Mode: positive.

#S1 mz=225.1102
> 58.0657 1.3
> 73.0287 1.5 C3H5O2+
> 79.0544 1.5 C6H7+
> 91.0543 1.1 C7H7+
> 93.0700 4.0 C7H9+
> 95.0493 1.4 C6H7O+
> 99.0442 1.2 C5H7O2+
> 109.0648 1.2 C7H9O+
> 113.9638 1.8
> 121.0650 2.7 C8H9O+
> 123.0806 1.4 C8H11O+
> 125.0597 2.2 C7H9O2+
> 141.9587 1.6
> 155.9746 2.9
> 159.9694 1.6
> 165.0549 5.7
> 165.0909 0.7 C10H13O2+ (loss of H5NaO2)
> 177.9569 1.6
> 179.0691 0.6 C8H12NaO3+ (loss of C2H6O)
> 182.0263 0.7
> 183.0993 11.4 C8H16NaO3+ (loss of C2H2O)
> 184.1028 1.5
> 184.9694 1.9
> 200.9724 2.0
> 207.0644 1.2
> 207.0999 4.0 C10H16NaO3+ (loss of H2O)
> 207.1392 1.1
> 225.1101 100.0 C10H18NaO4+ (precursor)
Call: Ion C10H18NaO4+, likely [M+Na]+ of C10H18O4; structure open. This scan alone may not settle the call. It comes off at 64 s.

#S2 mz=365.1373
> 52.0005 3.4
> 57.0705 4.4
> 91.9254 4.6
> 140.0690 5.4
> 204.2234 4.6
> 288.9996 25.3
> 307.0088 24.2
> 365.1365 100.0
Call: Best ion formula, uncertain: C20H22NaO5+. This scan alone may not settle the call. It comes off at 61 s.

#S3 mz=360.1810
> 105.0336 36.1 C7H5O+
> 149.0599 15.5 C9H9O2+
> 155.0705 9.2 C8H11O3+
> 163.0756 100.0 C10H11O2+
> 164.0789 10.5
> 199.0606 6.9 C9H11O5+
Call: Tentatively Di(propylene glycol) dibenzoate, CC(COCC(C)OC(=O)c1ccccc1)OC(=O)c1ccccc1 (C20H22O5, [M+NH4]+). Class: Benzene and substituted derivatives. It comes off at 67 s.
Candidates for C20H22O5 [M+NH4]+, with the chance of each: Di(propylene glycol) dibenzoate, CC(COCC(C)OC(=O)c1ccccc1)OC(=O)c1ccccc1, p=0.62; 2-(2-benzoyloxypropoxy)propyl benzoate, CC(COC(=O)c1ccccc1)OCC(C)OC(=O)c1ccccc1, p=0.14; 2-(1-benzoyloxypropan-2-yloxy)propyl benzoate, CC(COC(=O)c1ccccc1)OC(C)COC(=O)c1ccccc1, p=0.06; 3-(3-benzoyloxypropoxy)propyl benzoate, O=C(OCCCOCCCOC(=O)c1ccccc1)c1ccccc1, p=0.04; other, p=0.14

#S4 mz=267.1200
> 73.0287 24.6 C3H5O2+
> 87.0444 2.3 C4H7O2+
> 89.0598 22.7 C4H9O2+
> 95.0489 1.4 C6H7O+
> 95.0857 1.8 C7H11+
> 99.0440 7.3 C5H7O2+
> 107.0857 1.4 C8H11+
> 109.0648 1.9 C7H9O+
> 133.0862 12.6 C6H13O3+
> 136.0625 2.6
> 151.0395 1.6
> 159.8939 1.2
> 163.0757 1.6 C10H11O2+
> 168.0676 1.2
> 182.0271 4.3
> 195.1227 1.9 C8H19O5+ (loss of C4HNa)
> 198.9889 1.4
> 203.0248 1.5
> 205.1059 1.7 C9H17O5+ (loss of C3H3Na)
> 209.0795 1.8 C9H14NaO4+ (loss of C3H6O)
> 210.1136 2.1
> 227.0227 5.0
> 239.1498 1.8
> 242.9963 2.2
> 245.0325 1.8
> 248.1276 1.5
> 267.1201 100.0 C12H20NaO5+ (precursor)
Call: Best ion formula, uncertain: C12H20NaO5+. This scan alone may not settle the call. It comes off at 63 s.

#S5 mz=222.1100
> 58.0657 45.7 C3H8N+
> 59.0734 3.9
> 73.0288 57.2 C3H5O2+
> 89.0599 43.8
> 90.9767 21.3
> 91.0544 13.0 C7H7+
> 99.0442 24.9 C5H7O2+
> 101.0598 10.7 C5H9O2+
> 105.0338 3.4 C7H5O+
> 107.0854 3.5 C8H11+
> 111.0441 11.2 C6H7O2+
> 119.0493 48.2 C8H7O+
> 121.1013 3.8 C9H13+
> 129.0546 7.8 C6H9O3+ (loss of C6H7N)
> 133.0860 16.3
> 135.0444 9.8 C8H7O2+ (loss of C4H9NO)
> 149.0236 6.4 C8H5O3+ (loss of C4H11N)
> 163.0393 14.3 C9H7O3+ (loss of C3H9N)
> 163.0754 3.4 C10H11O2+ (loss of C2H5NO)
> 176.9812 7.7
> 178.1229 44.6 C11H16NO+ (loss of CO2)
> 179.1260 3.3
> 185.0830 3.2
> 186.0894 10.4
> 195.1226 8.1
> 199.9971 7.2
> 203.0917 6.9
> 222.1127 100.0 C12H16NO3+ (precursor)
Call: Ion C12H16NO3+, likely [M+H]+ of C12H15NO3; structure open. It comes off at 67 s.

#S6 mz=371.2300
> 73.0289 12.5 C3H5O2+
> 73.0471 11.2
> 87.0443 4.9 C4H7O2+
> 89.0598 100.0 C4H9O2+
> 91.0574 26.1
> 133.0860 63.2 C6H13O3+
> 140.0684 42.6
> 177.1121 11.5 C8H17O4+
> 285.0101 5.4
> 327.2014 18.9 C14H31O8+ (loss of C2H4O)
> 355.0677 8.5
Call: Tentatively Octaethylene glycol, OCCOCCOCCOCCOCCOCCOCCOCCO (C16H34O9, [M+H]+). It comes off at 66 s.
Candidates for C16H34O9 [M+H]+, with the chance of each: Octaethylene glycol, OCCOCCOCCOCCOCCOCCOCCOCCO, p=0.51; other, p=0.49

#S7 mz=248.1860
> 81.0701 12.0 C6H9+
> 85.0650 42.9 C5H9O+
> 89.0234 13.0 C3H5O3+
> 93.0701 11.3 C7H9+
> 95.0856 11.5 C7H11+
> 97.0649 9.6 C6H9O+
> 99.0440 13.0 C5H7O2+
> 107.0855 27.0 C8H11+
> 109.0651 32.7 C7H9O+
> 111.0806 8.0 C7H11O+
> 119.0859 10.3 C9H11+
> 121.1013 28.8 C9H13+
> 123.0803 11.5 C8H11O+
> 124.0871 100.0
> 125.0596 24.3 C7H9O2+
> 125.0965 8.3 C8H13O+
> 135.0811 10.4 C9H11O+
> 153.0912 11.7 C9H13O2+ (loss of C3H13NO2)
> 161.0965 34.5
> 167.0704 9.9
> 167.1072 92.2 C10H15O2+ (loss of C2H11NO2)
> 177.0910 9.3
> 185.1170 24.3 C10H17O3+ (loss of C2H9NO)
> 195.1021 53.3
> 203.0226 8.4
> 207.0629 57.7
> 213.1117 25.9
> 224.9276 14.3
Call: Ion C12H26NO4+, likely [M+NH4]+ of C12H22O4; structure open. It comes off at 59 s.

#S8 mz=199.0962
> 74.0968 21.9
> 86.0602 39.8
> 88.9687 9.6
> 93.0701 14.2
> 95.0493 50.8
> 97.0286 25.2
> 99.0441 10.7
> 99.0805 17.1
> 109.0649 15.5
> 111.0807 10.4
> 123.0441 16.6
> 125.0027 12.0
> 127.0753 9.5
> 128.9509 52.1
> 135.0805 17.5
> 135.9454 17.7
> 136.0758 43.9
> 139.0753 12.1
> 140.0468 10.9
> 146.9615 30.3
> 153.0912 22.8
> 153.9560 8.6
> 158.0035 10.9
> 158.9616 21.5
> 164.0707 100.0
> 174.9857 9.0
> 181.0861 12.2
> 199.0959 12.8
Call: Ion C10H15O4+, likely [M+H]+ of C10H14O4; structure open. Some main peaks are unassigned, so the spectrum may be mixed. It comes off at 61 s.

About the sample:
Source: Homo sapiens
MS platform: Q Exactive
Run details: method: C18 reverse phase, positive ESI, Q Exactive; time: day 8; extract: ethanol-water (9:1); material: feces
Tags: SEED, untargeted metabolomics, fecal
